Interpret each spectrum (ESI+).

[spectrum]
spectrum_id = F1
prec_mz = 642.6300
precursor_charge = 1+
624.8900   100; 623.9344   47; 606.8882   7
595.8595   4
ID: Likely inorganic or metal-containing ion. A better scan would help confirm this. (p = 0.78). Eluted at 63.3 min.

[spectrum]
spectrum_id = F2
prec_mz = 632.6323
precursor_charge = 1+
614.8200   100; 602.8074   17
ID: Ion formula C42H82NO2+; adduct and structure open. A better scan would help confirm this. Some main peaks are unassigned, so the spectrum may be mixed. Eluted at 62.3 min.

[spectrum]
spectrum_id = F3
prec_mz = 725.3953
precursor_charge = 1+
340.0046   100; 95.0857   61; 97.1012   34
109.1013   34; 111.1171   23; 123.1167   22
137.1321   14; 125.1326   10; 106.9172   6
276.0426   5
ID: By mass alone: 137.1321 C10H17+, 125.1326 C9H17+, 123.1167 C9H15+, 111.1171 C8H15+, 109.1013 C8H13+, 97.1012 C7H13+, 95.0857 C7H11+. No confident formula. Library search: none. Eluted at 62.8 min.

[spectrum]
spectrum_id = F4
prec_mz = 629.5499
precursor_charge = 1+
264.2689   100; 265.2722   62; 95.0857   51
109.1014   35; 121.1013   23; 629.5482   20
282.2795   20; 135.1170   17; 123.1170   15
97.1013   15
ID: Likely inorganic or metal-containing ion. A better scan would help confirm this. (p = 0.78). Eluted at 62.6 min.

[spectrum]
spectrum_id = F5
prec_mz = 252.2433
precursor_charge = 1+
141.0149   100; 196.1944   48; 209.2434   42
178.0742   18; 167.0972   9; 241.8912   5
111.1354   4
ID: Ion formula C15H30N3+; adduct and structure open. A better scan would help confirm this. Some main peaks are unassigned, so the spectrum may be mixed. Eluted at 62.6 min.

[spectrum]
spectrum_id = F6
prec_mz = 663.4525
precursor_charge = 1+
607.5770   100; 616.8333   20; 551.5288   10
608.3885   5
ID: Ion formula C42H64O4P+; adduct and structure open. A better scan would help confirm this. Some main peaks are unassigned, so the spectrum may be mixed. Eluted at 62.5 min.

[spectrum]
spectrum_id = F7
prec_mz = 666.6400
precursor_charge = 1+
311.2945   100 C20H39O2+; 353.3969   45; 352.3936   40 C24H50N+
647.7257   23; 282.2792   12 C18H36NO+; 300.2897   9 C18H38NO2+
264.2687   9 C18H34N+; 648.7294   5; 357.3924   5
356.3878   5 C23H50NO+
ID: C42H84NO4+; most likely C42H83NO4 as [M+H]+. No structure assigned. A better scan would help confirm this. (p = 0.80). Eluted at 63.6 min.

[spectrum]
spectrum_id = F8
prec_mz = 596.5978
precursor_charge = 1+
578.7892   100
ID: Ion formula probably C38H78NO3+. Some main peaks are unassigned, so the spectrum may be mixed. Eluted at 63.0 min.

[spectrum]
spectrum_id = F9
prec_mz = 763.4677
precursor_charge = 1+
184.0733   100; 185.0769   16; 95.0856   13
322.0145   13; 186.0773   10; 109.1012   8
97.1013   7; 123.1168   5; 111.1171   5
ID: By mass alone: 109.1012 C8H13+, 97.1013 C7H13+, 95.0856 C7H11+. No confident formula. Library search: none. Eluted at 63.9 min.

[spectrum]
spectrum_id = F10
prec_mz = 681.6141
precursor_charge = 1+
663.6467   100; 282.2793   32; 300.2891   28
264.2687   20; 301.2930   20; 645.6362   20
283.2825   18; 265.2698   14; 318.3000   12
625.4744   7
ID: Ion formula probably C41H81N2O5+. This ion alone may not settle the call. Some main peaks are unassigned, so the spectrum may be mixed. Eluted at 64.1 min.

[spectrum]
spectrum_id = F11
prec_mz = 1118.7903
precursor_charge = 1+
264.2685   100 C18H34N+; 292.2994   16 C20H38N+; 282.2790   14 C18H36NO+
252.2684   14 C17H34N+
ID: [M+H-H2O]+ of C60H113NO18; a weak lead is CCCCCCCCCCCCCC=CC(O)C(COC1OC(CO)C(OC2OC(CO)C(OC3OC(CO)C(O)C(O)C3O)C(O)C2O)C(O)C1O)NC(=O)CCCCCCCCCCCCCCCCCCCCCCC or something close to it. Class: Sphingolipids. (p = 0.53). Eluted at 62.1 min.
Possible structures for C60H113NO18 [M+H-H2O]+ (probability): CCCCCCCCCCCCCC=CC(O)C(COC1OC(CO)C(OC2OC(CO)C(OC3OC(CO)C(O)C(O)C3O)C(O)C2O)C(O)C1O)NC(=O)CCCCCCCCCCCCCCCCCCCCCCC: 0.25; CCCCCCCCCCCCCC=CC(O)C(COC1OC(CO)C(O)C(OC2OC(CO)C(O)C(O)C2O)C1OC1OC(CO)C(O)C(O)C1O)NC(=O)CCCCCCCCCCCCCCCCCCCCCCC: 0.07; CCCCCCCCCCCCCC=CC(O)C(COC1OC(COC2OC(CO)C(OC3OC(CO)C(O)C(O)C3O)C(O)C2O)C(O)C(O)C1O)NC(=O)CCCCCCCCCCCCCCCCCCCCCCC: 0.06; iGb3Cer d18:1/24:0, CCCCCCCCCCCCCC=CC(O)C(COC1OC(CO)C(OC2OC(CO)C(O)C(OC3OC(CO)C(O)C(O)C3O)C2O)C(O)C1O)NC(=O)CCCCCCCCCCCCCCCCCCCCCCC: 0.06; not listed: 0.56

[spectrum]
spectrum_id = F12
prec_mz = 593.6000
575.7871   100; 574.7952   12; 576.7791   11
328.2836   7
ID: Ion formula C38H77N2O2+; adduct and structure open. A better scan would help confirm this. Eluted at 63.2 min.

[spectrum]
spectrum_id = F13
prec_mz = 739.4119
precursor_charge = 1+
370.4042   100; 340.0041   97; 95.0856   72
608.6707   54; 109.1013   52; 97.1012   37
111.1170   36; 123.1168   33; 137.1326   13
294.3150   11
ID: By mass alone: 137.1326 C10H17+, 123.1168 C9H15+, 111.1170 C8H15+, 109.1013 C8H13+, 97.1012 C7H13+, 95.0856 C7H11+. No confident formula. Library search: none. Eluted at 63.7 min.

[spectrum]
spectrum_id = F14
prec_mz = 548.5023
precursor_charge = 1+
109.1012   100 C8H13+; 548.5062   95 C35H66NO3+ (precursor); 95.0855   80 C7H11+
123.1168   79 C9H15+; 310.3109   59 C20H40NO+; 97.1013   56 C7H13+
111.1170   39 C8H15+; 530.5363   35; 264.2698   34 C18H34N+
151.1482   28 C11H19+
ID: Ion formula probably C35H66NO3+. (p = 0.77). Eluted at 62.8 min.

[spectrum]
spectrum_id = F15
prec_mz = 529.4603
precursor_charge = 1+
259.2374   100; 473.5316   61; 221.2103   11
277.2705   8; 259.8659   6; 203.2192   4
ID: Ion formula C35H61O3+; adduct and structure open. A better scan would help confirm this. Some main peaks are unassigned, so the spectrum may be mixed. Eluted at 63.7 min.

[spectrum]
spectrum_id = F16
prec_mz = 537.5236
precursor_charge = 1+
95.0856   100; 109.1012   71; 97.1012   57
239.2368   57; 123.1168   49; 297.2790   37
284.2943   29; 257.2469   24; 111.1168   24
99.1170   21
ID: Formula candidates: C35H69O3+ 0.65. If right, neutral C35H68O3, [M+H]+. If C35H69O3+: peaks explained: 297.2790 C19H37O2+, 257.2469 C16H33O2+, 239.2368 C16H31O+, 123.1168 C9H15+, 111.1168 C8H15+, 109.1012 C8H13+, 99.1170 C7H15+, 97.1012 C7H13+, 95.0856 C7H11+. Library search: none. Eluted at 63.8 min.

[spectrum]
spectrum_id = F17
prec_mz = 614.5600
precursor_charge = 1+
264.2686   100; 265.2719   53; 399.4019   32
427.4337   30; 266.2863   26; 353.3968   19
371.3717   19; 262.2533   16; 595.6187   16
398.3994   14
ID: No confident formula. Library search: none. Eluted at 61.9 min.

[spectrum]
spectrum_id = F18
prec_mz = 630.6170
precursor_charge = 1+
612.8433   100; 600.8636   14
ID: Ion formula C42H80NO2+; adduct and structure open. A better scan would help confirm this. Some main peaks are unassigned, so the spectrum may be mixed. Eluted at 61.9 min.

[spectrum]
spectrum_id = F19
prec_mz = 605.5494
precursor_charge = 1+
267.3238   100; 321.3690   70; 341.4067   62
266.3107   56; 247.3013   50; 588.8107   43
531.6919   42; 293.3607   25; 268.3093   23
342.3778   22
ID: Ion formula C39H73O4+; adduct and structure open. A better scan would help confirm this. Eluted at 64.0 min.

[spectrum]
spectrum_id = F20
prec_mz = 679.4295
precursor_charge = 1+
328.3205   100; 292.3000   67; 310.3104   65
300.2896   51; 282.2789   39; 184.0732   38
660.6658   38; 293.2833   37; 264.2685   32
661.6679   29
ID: No confident formula. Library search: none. Eluted at 63.2 min.

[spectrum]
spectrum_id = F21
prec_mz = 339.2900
339.2896   100 C21H39O3+ (precursor); 95.0857   20 C7H11+; 121.1012   15 C9H13+
97.1013   15 C7H13+; 135.1169   14 C10H15+; 109.1013   13 C8H13+
149.1324   7 C11H17+; 265.2526   7 C18H33O+ (C3H6O2 lost); 111.1169   6 C8H15+
107.0856   6 C8H11+
ID: C21H39O3+; most likely C21H40O4 as [M+H-H2O]+. No structure assigned. (p = 0.84). Eluted at 63.8 min.

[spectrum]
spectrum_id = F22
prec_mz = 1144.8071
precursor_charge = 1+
292.2998   100 C20H38N+; 264.2686   86 C18H34N+; 280.2992   13 C19H38N+
310.3106   13 C20H40NO+; 252.2688   10 C17H34N+; 282.2790   10 C18H36NO+
642.6551   7 C44H84NO+
ID: Ion formula probably C62H114NO17+. (p = 0.76). Eluted at 62.0 min.

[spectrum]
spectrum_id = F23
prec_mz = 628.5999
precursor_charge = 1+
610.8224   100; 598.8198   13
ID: Ion formula C42H78NO2+; adduct and structure open. A better scan would help confirm this. Some main peaks are unassigned, so the spectrum may be mixed. Eluted at 62.7 min.

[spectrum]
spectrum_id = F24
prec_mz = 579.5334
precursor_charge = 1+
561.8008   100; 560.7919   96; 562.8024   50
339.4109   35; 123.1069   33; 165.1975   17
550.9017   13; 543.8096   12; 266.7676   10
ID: Ion formula C37H71O4+; adduct and structure open. A better scan would help confirm this. Eluted at 63.8 min.

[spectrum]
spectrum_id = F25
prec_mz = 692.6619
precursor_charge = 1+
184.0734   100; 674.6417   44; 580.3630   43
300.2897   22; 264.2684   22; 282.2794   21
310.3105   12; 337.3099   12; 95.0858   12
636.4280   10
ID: Likely inorganic or metal-containing ion. A better scan would help confirm this. (p = 0.78). Eluted at 63.4 min.

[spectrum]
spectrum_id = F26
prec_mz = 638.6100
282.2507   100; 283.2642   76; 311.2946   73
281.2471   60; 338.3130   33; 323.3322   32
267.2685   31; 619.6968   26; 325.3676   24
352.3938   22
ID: No confident formula. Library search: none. Eluted at 63.2 min.

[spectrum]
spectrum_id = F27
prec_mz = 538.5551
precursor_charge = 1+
366.4096   100 C25H52N+; 267.2681   49 C18H35O+; 239.2368   44 C16H31O+
520.5861   22; 338.3776   19 C23H48N+; 301.0590   17
394.4399   14 C27H56N+; 149.0447   11; 299.0620   11
417.0364   9
ID: C35H72NO2+; most likely C35H71NO2 as [M+H]+. No structure assigned. (p = 0.75). Eluted at 62.1 min.

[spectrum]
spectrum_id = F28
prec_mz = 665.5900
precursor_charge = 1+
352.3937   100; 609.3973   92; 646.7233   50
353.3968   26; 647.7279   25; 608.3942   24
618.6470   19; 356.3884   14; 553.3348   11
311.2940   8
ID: Ion formula probably C41H78NO5+. The selected precursor is its M+1 isotope peak. Eluted at 62.6 min.

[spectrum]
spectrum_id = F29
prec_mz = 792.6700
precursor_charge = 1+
264.2690   100 C18H34N+; 282.2795   13 C18H36NO+; 252.2689   13 C17H34N+
265.2724   6; 614.6244   5 C42H80NO+; 292.3003   5 C20H38N+
ID: Probably HexCer 42:2;O2, C48H91NO8, as [M+H-H2O]+. (p = 0.82). Eluted at 61.9 min.

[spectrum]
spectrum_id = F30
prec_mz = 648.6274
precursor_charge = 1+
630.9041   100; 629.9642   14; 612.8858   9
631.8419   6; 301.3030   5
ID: Ion formula C42H82NO3+; adduct and structure open. A better scan would help confirm this. Eluted at 63.2 min.

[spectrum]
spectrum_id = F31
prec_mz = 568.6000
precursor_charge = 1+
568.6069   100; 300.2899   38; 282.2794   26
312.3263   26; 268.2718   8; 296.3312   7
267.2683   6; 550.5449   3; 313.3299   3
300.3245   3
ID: Formula candidates: C37H78NO2+ 0.39. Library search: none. Eluted at 63.6 min.

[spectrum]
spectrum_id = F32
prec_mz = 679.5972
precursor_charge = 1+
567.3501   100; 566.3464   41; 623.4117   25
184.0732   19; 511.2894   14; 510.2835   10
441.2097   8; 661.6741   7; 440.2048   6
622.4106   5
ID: Ion formula C41H79N2O5+; adduct and structure open. This ion alone may not settle the call. Eluted at 62.1 min.

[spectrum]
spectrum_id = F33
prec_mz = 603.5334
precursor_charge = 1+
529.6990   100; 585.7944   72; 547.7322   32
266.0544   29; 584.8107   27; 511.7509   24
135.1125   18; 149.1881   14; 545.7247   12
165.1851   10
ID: Ion formula probably C39H71O4+. Eluted at 62.1 min.

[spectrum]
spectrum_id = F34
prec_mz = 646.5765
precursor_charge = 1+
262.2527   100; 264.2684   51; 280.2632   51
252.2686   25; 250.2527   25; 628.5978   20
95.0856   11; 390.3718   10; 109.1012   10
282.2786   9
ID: Likely inorganic or metal-containing ion. A better scan would help confirm this. (p = 0.78). Eluted at 63.7 min.

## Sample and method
Sample origin: Homo sapiens
Mass spectrometer: LTQ Orbitrap Velos
Treatment: mock infection
Time: 12 h
Material: primary human airway epithelial cells
Method: lipidomics LC-MS/MS positive mode, HSS T3 column, LTQ Orbitrap Velos
Title: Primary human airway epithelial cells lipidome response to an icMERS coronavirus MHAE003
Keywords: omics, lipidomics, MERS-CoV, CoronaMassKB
